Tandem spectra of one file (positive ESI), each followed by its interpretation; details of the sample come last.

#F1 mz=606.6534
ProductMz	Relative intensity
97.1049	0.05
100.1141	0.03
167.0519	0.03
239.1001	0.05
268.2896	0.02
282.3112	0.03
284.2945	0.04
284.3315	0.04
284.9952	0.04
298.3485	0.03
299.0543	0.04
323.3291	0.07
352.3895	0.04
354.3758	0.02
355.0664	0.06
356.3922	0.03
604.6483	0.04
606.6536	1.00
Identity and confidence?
Likely siloxane background ion. A better scan would help confirm this. Estimated probability 0.86. Eluted at 619 s.

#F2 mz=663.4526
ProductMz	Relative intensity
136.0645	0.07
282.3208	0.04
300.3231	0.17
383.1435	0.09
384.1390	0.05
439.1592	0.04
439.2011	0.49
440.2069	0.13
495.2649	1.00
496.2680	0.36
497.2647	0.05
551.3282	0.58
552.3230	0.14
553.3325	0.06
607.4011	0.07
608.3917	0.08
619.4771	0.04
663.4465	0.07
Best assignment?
Likely Tris(2,4-di-tert-butylphenyl)phosphate, CC(C)(C)c1ccc(OP(=O)(Oc2ccc(C(C)(C)C)cc2C(C)(C)C)Oc2ccc(C(C)(C)C)cc2C(C)(C)C)c(C(C)(C)C)c1 (C42H63O4P, [M+H]+). Class: Organic phosphoric acids and derivatives. Estimated probability 0.83. Eluted at 617 s.
Possible structures for C42H63O4P [M+H]+ (probability): 0.83 Tris(2,4-di-tert-butylphenyl)phosphate, CC(C)(C)c1ccc(OP(=O)(Oc2ccc(C(C)(C)C)cc2C(C)(C)C)Oc2ccc(C(C)(C)C)cc2C(C)(C)C)c(C(C)(C)C)c1 | 0.17 something else
Peak assignments: 551.3282 C34H48O4P+ | 495.2649 C30H40O4P+ | 383.1435 C22H24O4P+

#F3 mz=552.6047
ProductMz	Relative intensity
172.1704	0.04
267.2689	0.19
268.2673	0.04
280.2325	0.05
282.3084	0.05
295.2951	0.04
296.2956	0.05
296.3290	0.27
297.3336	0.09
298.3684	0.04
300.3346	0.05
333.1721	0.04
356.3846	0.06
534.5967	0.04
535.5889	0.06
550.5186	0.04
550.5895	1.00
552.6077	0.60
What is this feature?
Ion formula probably C37H78NO+. A better scan would help confirm this. Eluted at 624 s.

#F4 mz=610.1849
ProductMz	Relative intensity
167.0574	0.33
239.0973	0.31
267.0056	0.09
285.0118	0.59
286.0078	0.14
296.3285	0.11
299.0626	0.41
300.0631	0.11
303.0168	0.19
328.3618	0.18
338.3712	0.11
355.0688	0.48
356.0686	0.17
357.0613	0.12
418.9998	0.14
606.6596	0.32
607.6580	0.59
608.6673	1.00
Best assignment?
Likely siloxane background ion. A better scan would help confirm this. Estimated probability 0.93. Eluted at 614 s.

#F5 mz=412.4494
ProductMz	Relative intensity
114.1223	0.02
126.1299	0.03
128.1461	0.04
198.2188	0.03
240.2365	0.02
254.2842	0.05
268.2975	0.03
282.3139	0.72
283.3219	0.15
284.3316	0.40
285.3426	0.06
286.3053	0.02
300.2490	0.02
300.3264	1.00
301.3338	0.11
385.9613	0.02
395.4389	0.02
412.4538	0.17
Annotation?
Ion formula probably C27H58NO+. A better scan would help confirm this. Estimated probability 0.71. Eluted at 605 s.
Peak assignments: 412.4538 C27H58NO+ (precursor) | 300.3264 C19H42NO+ | 284.3316 C19H42N+ | 254.2842 C17H36N+

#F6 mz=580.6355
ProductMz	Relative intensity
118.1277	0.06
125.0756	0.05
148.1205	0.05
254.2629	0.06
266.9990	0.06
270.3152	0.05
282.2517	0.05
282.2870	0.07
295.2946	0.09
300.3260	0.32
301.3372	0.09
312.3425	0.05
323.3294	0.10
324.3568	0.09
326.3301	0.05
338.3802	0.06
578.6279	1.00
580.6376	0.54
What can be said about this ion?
Ranked ion formulas (unconfirmed): C39H82NO+ (score 0.22, explains 38%). Eluted at 612 s.

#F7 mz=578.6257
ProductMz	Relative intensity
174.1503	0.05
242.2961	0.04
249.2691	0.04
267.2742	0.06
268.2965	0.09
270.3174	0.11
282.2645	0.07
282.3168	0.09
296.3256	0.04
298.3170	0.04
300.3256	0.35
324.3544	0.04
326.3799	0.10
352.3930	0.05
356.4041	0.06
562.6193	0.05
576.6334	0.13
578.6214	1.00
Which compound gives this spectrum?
Ion formula probably C39H80NO+. A better scan would help confirm this. Eluted at 602 s.

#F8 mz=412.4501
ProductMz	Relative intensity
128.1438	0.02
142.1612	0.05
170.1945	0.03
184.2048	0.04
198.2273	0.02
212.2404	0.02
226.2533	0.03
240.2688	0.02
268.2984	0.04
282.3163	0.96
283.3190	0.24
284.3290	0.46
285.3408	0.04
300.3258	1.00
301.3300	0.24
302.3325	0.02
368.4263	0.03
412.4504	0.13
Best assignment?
Ion formula probably C27H58NO+. A better scan would help confirm this. Estimated probability 0.73. Eluted at 610 s.
Peak assignments: 412.4504 C27H58NO+ (precursor) | 300.3258 C19H42NO+ | 282.3163 C19H40N+

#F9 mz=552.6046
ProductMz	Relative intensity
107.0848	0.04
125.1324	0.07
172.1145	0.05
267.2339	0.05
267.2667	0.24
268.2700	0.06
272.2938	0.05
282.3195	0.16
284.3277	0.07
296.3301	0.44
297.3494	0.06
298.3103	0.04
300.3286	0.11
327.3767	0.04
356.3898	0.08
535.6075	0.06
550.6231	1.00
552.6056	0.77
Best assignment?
Ion formula probably C37H78NO+. Eluted at 602 s.

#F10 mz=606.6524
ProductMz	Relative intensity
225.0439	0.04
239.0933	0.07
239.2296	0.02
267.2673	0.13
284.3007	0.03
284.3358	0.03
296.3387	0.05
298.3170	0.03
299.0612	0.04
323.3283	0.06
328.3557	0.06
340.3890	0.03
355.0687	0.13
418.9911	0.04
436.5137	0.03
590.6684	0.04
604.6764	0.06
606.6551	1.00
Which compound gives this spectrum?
Likely siloxane background ion. A better scan would help confirm this. Estimated probability 0.92. Eluted at 618 s.

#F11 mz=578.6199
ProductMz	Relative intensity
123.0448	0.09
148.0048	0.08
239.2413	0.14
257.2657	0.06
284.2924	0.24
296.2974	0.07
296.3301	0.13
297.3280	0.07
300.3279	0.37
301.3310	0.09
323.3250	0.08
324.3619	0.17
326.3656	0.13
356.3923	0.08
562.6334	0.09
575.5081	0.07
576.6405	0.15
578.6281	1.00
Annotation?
Ion formula probably C39H80NO+. A better scan would help confirm this. Eluted at 620 s.

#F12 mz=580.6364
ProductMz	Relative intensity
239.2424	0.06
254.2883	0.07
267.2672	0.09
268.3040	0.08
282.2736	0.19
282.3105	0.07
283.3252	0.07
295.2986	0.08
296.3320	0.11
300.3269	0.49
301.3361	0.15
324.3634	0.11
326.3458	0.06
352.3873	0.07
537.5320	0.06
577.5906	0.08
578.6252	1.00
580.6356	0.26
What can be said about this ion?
Ion formula probably C39H82NO+. Eluted at 613 s.

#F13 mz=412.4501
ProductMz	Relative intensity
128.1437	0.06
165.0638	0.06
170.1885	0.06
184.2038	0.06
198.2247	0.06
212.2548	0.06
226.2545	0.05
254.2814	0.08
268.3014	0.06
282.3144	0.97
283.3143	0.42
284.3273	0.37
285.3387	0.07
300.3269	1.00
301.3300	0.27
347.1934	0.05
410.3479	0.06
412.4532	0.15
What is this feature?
Ion formula probably C27H58NO+. A better scan would help confirm this. Eluted at 603 s.

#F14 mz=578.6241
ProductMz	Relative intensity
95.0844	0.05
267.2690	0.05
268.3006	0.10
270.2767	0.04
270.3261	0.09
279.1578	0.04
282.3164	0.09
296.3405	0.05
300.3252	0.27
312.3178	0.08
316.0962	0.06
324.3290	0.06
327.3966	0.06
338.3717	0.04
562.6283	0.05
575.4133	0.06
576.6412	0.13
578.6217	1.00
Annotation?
Ion formula probably C39H80NO+. A better scan would help confirm this. Eluted at 603 s.

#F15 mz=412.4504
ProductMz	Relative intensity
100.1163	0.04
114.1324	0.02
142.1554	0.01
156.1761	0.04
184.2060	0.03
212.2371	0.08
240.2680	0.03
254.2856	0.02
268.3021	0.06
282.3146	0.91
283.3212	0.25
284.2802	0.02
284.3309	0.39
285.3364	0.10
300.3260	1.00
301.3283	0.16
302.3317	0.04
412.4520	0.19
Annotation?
C27H58NO+; most likely C27H58NO as [M]+. No structure assigned. Class: Organonitrogen compounds. Estimated probability 0.90. Eluted at 608 s.
Peak assignments: 412.4520 C27H58NO+ (precursor) | 300.3260 C19H42NO+ | 284.3309 C19H42N+ | 282.3146 C19H40N+ | 268.3021 C18H38N+ | 212.2371 C14H30N+

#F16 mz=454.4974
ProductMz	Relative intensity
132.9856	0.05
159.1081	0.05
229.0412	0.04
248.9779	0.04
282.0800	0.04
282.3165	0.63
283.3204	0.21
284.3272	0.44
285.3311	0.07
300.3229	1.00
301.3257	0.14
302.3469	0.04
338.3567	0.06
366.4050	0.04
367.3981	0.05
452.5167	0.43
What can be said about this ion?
Ion formula probably C30H64NO+. A better scan would help confirm this. Much of the strong signal is not assigned to this ion. Eluted at 629 s.

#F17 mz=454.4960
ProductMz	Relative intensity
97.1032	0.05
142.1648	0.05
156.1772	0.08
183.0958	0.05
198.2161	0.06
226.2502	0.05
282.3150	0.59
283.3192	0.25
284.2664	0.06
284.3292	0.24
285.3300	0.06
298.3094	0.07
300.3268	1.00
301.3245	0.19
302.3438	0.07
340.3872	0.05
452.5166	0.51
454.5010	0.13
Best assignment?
Ion formula probably C30H64NO+. A better scan would help confirm this. Estimated probability 0.76. Eluted at 630 s.
Peak assignments: 454.5010 C30H64NO+ (precursor) | 300.3268 C19H42NO+ | 282.3150 C19H40N+

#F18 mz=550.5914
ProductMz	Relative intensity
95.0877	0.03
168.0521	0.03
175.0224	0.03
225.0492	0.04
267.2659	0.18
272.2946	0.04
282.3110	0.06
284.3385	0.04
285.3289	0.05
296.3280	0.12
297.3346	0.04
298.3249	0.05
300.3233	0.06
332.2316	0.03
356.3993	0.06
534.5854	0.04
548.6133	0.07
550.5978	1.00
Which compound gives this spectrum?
Ion formula probably C37H76NO+. A better scan would help confirm this. Eluted at 623 s.

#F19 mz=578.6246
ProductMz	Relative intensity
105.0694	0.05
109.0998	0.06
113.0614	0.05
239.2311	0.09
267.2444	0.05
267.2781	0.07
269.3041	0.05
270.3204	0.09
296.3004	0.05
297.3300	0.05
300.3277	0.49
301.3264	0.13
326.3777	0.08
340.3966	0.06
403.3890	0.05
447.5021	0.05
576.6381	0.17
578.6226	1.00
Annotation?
Ion formula probably C39H80NO+. A better scan would help confirm this. Eluted at 609 s.

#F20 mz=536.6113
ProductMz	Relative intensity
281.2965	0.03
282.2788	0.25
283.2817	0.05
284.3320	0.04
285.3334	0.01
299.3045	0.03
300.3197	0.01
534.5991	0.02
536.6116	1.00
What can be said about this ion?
Ion formula probably C37H78N+. Eluted at 626 s.

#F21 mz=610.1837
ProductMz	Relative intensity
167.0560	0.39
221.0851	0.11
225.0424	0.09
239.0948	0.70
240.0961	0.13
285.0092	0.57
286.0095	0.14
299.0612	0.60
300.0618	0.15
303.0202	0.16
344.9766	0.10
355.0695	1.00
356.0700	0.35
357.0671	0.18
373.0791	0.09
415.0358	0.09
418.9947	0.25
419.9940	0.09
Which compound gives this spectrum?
Likely siloxane background ion. A better scan would help confirm this. Estimated probability 0.93. Eluted at 606 s.

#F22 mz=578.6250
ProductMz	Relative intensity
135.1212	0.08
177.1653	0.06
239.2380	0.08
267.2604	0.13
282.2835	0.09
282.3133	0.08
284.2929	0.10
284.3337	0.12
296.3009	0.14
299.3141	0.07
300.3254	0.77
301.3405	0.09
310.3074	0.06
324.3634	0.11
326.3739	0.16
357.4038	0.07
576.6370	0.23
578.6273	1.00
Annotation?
Ion formula probably C39H80NO+. A better scan would help confirm this. Eluted at 630 s.

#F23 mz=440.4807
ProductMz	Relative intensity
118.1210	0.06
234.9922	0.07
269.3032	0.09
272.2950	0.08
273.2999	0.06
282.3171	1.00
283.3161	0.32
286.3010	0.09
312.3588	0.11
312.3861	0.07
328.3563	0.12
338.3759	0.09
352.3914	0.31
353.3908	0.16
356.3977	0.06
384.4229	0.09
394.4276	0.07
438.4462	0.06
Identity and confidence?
Composition C29H62NO+; not identified further. A better scan would help confirm this. Eluted at 629 s.

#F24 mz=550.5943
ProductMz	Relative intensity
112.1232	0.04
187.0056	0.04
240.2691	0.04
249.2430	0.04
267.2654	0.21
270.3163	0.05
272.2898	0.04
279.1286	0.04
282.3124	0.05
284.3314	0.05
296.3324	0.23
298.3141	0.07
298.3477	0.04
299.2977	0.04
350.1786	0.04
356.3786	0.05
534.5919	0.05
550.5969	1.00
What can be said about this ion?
Ion formula probably C37H76NO+. A better scan would help confirm this. Eluted at 620 s.

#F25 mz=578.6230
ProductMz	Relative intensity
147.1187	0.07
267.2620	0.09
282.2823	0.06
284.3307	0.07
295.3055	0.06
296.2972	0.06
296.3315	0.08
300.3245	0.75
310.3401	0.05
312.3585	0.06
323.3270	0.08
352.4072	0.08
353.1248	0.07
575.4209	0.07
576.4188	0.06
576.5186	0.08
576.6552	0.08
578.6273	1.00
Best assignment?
Ion formula probably C39H80NO+. Eluted at 621 s.

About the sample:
Instrument: maXis
Sample: method: C18 reversed phase, ESI positive, maXis Q-TOF; run type: blank
Dataset: 3D Trachymyrmex septentrionalis fungus garden deconstruction
Accession: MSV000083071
